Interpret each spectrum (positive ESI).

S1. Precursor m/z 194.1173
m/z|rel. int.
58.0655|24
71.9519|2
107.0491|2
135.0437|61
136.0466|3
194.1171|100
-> Neutral losses: C3H9N to 135.0437. Fragments: 135.0437 C8H7O2+, 58.0655 C3H8N+. [M]+ of C11H16NO2; best candidate, uncertain: (4-carboxyphenyl)methyl-trimethylazanium, C[N+](C)(C)Cc1ccc(C(=O)O)cc1. RT 1.2 min.
Candidates for C11H16NO2 [M]+, with the chance of each: (4-carboxyphenyl)methyl-trimethylazanium, C[N+](C)(C)Cc1ccc(C(=O)O)cc1 0.57; (3-carboxyphenyl)methyl-trimethylazanium, C[N+](C)(C)Cc1cccc(C(=O)O)c1 0.06; something else 0.37

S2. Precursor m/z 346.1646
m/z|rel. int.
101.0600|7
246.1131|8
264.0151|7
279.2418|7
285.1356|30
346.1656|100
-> Tentative composition C19H24NO5+. This scan alone may not settle the call. RT 1.0 min.
Candidates for C19H23NO5 [M+H]+, with the chance of each: Tretoquinol, COc1cc(CC2NCCc3cc(O)c(O)cc32)cc(OC)c1OC 0.12; something else 0.88

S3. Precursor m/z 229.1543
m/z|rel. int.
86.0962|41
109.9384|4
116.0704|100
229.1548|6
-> [M+H]+ of C11H20N2O3; a weak lead is H-Ile-Pro-OH, CCC(C)C(N)C(=O)N1CCCC1C(=O)O or something close to it. Likely class: Carboxylic acids and derivatives. RT 1.0 min.
Candidates for C11H20N2O3 [M+H]+, with the chance of each: H-Ile-Pro-OH, CCC(C)C(N)C(=O)N1CCCC1C(=O)O 0.39; Leucylproline, CC(C)CC(N)C(=O)N1CCCC1C(=O)O 0.17; CC=C(NC(=O)C(N)CC(C)C)C(=O)OC (in silico) 0.03; something else 0.41

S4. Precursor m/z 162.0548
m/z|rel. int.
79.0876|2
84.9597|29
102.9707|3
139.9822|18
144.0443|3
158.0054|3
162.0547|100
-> Ion formula C9H8NO2+; adduct and structure open. This scan alone may not settle the call. RT 1.1 min.

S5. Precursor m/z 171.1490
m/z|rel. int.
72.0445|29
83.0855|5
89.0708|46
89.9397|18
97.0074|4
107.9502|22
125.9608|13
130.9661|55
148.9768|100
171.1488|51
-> Peaks explained: 89.0708 C3H9N2O+, 83.0855 C6H11+, 72.0445 C3H6NO+. Tentative composition C9H19N2O+. Much of the strong signal is not assigned to this ion. RT 1.2 min.

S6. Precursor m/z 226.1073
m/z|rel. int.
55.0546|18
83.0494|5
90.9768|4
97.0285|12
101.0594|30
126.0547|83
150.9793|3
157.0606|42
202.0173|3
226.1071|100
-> Tentative composition C11H16NO4+. RT 1.1 min.
Candidates for C11H15NO4 [M+H]+, with the chance of each: 5-(3-hydroxy-2-methyl-4-oxo-1-pyridinyl)pentanoic acid, Cc1c(O)c(=O)ccn1CCCCC(=O)O 0.35; something else 0.65

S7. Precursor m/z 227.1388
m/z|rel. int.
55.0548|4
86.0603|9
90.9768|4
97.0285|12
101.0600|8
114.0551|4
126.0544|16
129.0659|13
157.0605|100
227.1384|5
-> Fragment formulas: 157.0605 C6H9N2O3+, 129.0659 C5H9N2O2+, 126.0544 C6H8NO2+, 101.0600 C5H9O2+, 97.0285 C5H5O2+, 86.0603 C4H8NO+. [M+H]+ of C11H18N2O3; best candidate, uncertain: pentobarbital, CCCC(C)C1(CC)C(=O)NC(=O)NC1=O. RT 1.1 min.
Candidates for C11H18N2O3 [M+H]+, with the chance of each: pentobarbital, CCCC(C)C1(CC)C(=O)NC(=O)NC1=O 0.62; Amobarbital, CCC1(CCC(C)C)C(=O)N=C(O)NC1=O 0.14; 5-ethyl-5-pentan-3-yl-1,3-diazinane-2,4,6-trione, CCC(CC)C1(CC)C(=O)NC(=O)NC1=O 0.08; something else 0.16

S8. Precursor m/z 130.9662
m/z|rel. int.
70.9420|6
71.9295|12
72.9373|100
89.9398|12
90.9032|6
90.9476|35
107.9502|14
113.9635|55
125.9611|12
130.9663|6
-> Reads as inorganic or metal-containing ion. RT 1.0 min.

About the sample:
Sample origin: Rattus
Acquired on: Q Exactive
Preparation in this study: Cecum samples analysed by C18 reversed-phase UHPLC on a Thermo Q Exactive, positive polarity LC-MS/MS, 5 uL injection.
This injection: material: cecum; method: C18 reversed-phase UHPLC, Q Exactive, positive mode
Dataset: SEED - Rat Cecum
Repository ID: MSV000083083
